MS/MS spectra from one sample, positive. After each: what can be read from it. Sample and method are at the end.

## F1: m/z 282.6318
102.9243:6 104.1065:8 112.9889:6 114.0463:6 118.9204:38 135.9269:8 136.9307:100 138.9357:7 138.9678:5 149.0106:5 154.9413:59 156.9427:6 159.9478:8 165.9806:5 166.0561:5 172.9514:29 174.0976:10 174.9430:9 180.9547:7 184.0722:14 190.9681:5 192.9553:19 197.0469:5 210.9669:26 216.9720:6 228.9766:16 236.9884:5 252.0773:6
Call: Reads as inorganic or metal-containing ion. tR 7.6 min.

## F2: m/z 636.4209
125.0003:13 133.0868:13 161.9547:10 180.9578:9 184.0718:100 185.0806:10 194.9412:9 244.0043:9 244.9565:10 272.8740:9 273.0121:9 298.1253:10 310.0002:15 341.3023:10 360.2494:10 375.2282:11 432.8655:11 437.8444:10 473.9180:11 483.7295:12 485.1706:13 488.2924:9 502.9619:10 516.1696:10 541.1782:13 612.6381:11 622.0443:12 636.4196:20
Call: Ion formula probably C32H63NO9P+. tR 8.0 min.
Peaks:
- 125.0003: C2H6O4P+
- 185.0806: C9H13O4+
- 341.3023: C21H41O3+
- 375.2282: C19H36O5P+
- 636.4196: C32H63NO9P+ (precursor)

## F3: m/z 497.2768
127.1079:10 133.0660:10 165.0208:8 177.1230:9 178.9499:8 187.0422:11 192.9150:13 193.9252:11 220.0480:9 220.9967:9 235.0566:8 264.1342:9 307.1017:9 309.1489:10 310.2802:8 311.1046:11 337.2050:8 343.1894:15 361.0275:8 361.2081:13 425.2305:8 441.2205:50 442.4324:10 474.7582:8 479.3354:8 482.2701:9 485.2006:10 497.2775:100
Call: Ion formula probably C28H43NaO4P+. Another ion of the same compound would help confirm this. tR 9.4 min.

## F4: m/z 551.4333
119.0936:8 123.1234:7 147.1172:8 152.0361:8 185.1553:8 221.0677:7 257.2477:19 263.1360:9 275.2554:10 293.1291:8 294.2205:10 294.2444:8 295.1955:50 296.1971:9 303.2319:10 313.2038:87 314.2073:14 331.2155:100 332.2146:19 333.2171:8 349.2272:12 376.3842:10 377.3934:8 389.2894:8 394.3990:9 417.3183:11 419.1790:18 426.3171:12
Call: Low-mass fragments fit 147.1172 C11H15+. tR 9.8 min.

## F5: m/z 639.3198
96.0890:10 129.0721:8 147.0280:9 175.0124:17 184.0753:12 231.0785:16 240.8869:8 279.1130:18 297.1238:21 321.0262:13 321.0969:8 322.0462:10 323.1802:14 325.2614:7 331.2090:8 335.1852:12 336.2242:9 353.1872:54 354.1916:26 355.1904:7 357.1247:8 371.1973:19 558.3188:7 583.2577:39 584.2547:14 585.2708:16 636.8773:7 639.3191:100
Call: Losses from the precursor: C4H8 to 583.2577. tR 9.8 min.

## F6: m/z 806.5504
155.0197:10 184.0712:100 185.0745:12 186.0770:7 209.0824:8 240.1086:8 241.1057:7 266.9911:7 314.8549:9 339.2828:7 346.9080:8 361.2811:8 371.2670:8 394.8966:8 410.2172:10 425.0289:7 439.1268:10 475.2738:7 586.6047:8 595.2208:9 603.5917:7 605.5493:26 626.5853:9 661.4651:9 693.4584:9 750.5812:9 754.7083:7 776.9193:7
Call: Ion formula probably C42H81NO11P+. A better scan would help confirm this. tR 11.5 min.
Peaks:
- 240.1086: C8H18NO7+
- 241.1057: C12H17O5+
- 371.2670: C21H40O3P+
- 410.2172: C21H32NO7+
- 605.5493: C39H73O4+

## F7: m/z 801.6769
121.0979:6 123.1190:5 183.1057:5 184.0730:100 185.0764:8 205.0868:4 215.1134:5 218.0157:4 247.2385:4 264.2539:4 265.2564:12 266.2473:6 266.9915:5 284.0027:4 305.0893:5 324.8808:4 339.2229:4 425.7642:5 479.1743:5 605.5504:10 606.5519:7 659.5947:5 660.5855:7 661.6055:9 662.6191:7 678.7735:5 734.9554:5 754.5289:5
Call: Ion formula probably C46H94N2O6P+. tR 11.5 min.
Peaks:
- 121.0979: C4H13N2O2+
- 215.1134: C6H20N2O4P+
- 247.2385: C13H31N2O2+
- 266.2473: C17H32NO+
- 606.5519: C35H77NO4P+
- 662.6191: C39H85NO4P+

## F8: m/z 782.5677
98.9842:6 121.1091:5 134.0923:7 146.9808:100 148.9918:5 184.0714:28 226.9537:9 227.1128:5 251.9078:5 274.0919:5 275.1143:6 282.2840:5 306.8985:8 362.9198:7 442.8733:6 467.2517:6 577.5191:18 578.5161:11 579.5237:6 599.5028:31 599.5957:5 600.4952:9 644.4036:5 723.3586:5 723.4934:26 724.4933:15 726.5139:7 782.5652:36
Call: Ion formula probably C44H81NO8P+. Class: Glycerophospholipids. tR 16.4 min.
Peaks:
- 98.9842: H4O4P+
- 467.2517: C25H40O6P+
- 577.5191: C37H69O4+
- 599.5028: C39H67O4+
- 600.4952: C38H66NO4+
- 723.4934: C41H72O8P+
- 724.4933: C40H71NO8P+
- 782.5652: C44H81NO8P+ (precursor)

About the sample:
Species: Homo sapiens
Instrument: maXis
Material: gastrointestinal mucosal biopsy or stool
Method: organic extract, maXis
Project: Human dataset
